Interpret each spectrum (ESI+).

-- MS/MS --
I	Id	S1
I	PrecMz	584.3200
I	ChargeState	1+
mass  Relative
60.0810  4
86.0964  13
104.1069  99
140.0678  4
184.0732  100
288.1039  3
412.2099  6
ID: Low-mass fragments fit 104.1069 C5H14NO+, 86.0964 C5H12N+. Commonly read as 104.1069 (choline), though other structures fit. tR 4.1 min.

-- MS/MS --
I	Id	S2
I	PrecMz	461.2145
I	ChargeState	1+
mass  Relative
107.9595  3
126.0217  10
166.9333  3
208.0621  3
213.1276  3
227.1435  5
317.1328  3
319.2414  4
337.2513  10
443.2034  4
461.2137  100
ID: Tentative composition C23H34NaO8+. A better scan would help confirm this. tR 4.2 min.

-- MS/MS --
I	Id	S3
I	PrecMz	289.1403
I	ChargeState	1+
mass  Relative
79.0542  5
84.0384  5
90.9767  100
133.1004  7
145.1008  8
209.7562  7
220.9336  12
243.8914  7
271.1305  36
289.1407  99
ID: Tentative composition C15H22NaO4+. A better scan would help confirm this. tR 4.6 min.

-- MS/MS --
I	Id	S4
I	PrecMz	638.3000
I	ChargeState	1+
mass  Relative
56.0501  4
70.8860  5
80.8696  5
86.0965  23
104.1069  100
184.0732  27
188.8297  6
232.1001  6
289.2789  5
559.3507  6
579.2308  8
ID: Ranked ion formulas (unconfirmed): C29H52NO10S2+ (score 0.10, explains 65%). Low-mass fragments fit 104.1069 C5H14NO+, 86.0965 C5H12N+. Commonly read as 104.1069 (choline), though other structures fit. tR 4.6 min.

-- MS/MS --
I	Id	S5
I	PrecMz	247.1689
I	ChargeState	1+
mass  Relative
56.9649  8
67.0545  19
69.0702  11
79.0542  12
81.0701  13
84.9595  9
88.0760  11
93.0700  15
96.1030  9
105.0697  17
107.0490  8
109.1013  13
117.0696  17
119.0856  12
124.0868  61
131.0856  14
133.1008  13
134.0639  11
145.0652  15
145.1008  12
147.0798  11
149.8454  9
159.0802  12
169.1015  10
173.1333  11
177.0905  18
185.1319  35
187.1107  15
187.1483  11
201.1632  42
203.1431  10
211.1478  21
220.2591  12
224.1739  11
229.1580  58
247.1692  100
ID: Assigned ions: 229.1580 C16H21O+, 211.1478 C16H19+, 201.1632 C15H21+, 185.1319 C14H17+. The ion is C16H23O2+. tR 4.6 min.

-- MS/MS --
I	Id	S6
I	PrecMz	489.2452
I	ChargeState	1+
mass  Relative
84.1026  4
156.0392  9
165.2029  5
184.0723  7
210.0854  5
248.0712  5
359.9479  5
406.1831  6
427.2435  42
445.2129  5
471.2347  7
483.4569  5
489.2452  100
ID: Tentative composition C25H38NaO8+. tR 4.8 min.

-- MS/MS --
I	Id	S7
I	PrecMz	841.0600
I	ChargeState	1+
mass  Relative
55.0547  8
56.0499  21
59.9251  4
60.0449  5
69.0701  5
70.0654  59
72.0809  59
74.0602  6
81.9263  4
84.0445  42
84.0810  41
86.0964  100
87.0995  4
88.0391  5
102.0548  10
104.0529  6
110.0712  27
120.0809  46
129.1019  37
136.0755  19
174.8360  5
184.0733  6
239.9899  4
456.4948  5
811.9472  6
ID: Low-mass fragments fit 86.0964 C5H12N+, 72.0809 C4H10N+, 70.0654 C4H8N+. Commonly read as 70.0654 (proline immonium), though other structures fit. tR 4.8 min.

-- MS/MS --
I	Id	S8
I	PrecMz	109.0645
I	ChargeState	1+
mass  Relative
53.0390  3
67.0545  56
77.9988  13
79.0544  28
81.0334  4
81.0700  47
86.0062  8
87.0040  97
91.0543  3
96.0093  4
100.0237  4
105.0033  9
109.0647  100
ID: The ion is C7H9O+. tR 4.9 min.
Structure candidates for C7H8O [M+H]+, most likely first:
  Benzyl alcohol, OCc1ccccc1 7%
  2-propenylfuran, CC=Cc1ccco1 4%
  other 89%

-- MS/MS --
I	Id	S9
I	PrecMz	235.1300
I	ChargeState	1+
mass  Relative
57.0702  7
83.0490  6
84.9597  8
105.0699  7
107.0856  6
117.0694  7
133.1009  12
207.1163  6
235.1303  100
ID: Tentative composition C12H20NaO3+. A better scan would help confirm this. tR 4.9 min.

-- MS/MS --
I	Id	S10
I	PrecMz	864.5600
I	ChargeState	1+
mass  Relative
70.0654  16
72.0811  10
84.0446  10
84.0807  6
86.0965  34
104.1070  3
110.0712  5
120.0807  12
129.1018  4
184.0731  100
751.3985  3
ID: Low-mass fragments fit 120.0807 C8H10N+, 86.0965 C5H12N+, 70.0654 C4H8N+. Commonly read as 70.0654 (proline immonium), though other structures fit. tR 5.5 min.

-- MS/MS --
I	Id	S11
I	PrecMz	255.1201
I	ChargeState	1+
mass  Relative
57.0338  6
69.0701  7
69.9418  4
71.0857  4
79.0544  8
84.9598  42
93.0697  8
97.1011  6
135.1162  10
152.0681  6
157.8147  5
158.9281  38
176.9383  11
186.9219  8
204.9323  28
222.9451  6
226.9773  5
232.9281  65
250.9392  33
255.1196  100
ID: Reads as inorganic or metal-containing ion. tR 5.5 min.

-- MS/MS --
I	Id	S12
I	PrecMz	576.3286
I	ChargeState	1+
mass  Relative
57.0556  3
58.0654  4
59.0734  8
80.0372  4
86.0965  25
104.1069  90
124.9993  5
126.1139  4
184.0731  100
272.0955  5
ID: Peaks explained: 184.0731 C5H15NO4P+, 104.1069 C5H14NO+, 86.0965 C5H12N+. Ion C28H51NO9P+, likely [M+H]+ of C28H50NO9P; structure open. Class: Glycerophospholipids. tR 5.5 min.

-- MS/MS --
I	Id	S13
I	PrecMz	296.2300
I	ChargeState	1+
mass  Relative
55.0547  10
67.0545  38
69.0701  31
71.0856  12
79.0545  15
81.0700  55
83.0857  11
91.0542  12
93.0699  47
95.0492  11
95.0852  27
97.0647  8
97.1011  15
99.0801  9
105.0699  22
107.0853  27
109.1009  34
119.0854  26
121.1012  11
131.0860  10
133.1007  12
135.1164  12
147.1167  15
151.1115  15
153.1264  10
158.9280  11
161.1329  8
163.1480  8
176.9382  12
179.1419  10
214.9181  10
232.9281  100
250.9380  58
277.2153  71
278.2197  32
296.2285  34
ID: Tentative composition C18H31O3+. What was isolated is the M+1 isotope of that ion. tR 5.7 min.

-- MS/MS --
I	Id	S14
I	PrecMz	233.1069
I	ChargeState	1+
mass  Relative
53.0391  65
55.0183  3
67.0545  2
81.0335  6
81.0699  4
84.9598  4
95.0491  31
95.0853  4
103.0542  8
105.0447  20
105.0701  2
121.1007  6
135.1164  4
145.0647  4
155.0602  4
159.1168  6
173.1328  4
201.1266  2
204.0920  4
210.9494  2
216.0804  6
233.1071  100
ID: Ion C16H13N2+, likely [M+H]+ of C16H12N2; structure open. tR 5.9 min.

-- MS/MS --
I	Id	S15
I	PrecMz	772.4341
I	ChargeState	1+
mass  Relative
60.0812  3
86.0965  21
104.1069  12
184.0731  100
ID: Low-mass fragments fit 104.1069 C5H14NO+, 86.0965 C5H12N+. tR 6.0 min.

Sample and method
Organism or sample type: Mus musculus
Instrument: Q Exactive
Preparation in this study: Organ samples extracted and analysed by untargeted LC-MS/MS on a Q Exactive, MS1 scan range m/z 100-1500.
Sex: female
Project: ABX 3D Mouse Plates 22-28
